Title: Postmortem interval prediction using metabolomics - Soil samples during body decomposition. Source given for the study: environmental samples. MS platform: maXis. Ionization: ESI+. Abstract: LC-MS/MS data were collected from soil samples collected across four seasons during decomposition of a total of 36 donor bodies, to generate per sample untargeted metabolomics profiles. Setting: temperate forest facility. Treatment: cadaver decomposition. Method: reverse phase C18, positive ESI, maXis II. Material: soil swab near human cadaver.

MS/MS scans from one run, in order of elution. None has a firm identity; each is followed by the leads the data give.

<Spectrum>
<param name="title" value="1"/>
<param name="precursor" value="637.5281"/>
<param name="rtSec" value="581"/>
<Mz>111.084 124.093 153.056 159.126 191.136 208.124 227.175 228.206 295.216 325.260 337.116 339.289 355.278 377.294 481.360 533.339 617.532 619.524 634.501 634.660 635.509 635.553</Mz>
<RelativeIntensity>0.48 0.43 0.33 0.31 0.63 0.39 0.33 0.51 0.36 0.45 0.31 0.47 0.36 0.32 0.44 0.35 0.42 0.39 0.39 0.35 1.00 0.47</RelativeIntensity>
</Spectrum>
Best ion formula, uncertain: C39H71O6+. What was isolated is the M+2 isotope of that ion.

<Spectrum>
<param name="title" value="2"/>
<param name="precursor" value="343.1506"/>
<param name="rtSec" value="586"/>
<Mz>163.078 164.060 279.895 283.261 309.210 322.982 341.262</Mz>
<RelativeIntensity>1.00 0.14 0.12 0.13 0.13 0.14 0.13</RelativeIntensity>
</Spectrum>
Composition C20H23O5+; not identified further. A better scan would help confirm this. Much of the strong signal is not assigned to this ion.

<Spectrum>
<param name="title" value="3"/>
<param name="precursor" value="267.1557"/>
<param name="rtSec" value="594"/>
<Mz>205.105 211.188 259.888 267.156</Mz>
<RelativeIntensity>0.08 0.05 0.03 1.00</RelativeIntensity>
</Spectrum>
Best ion formula, uncertain: C15H23O4+. A better scan would help confirm this.
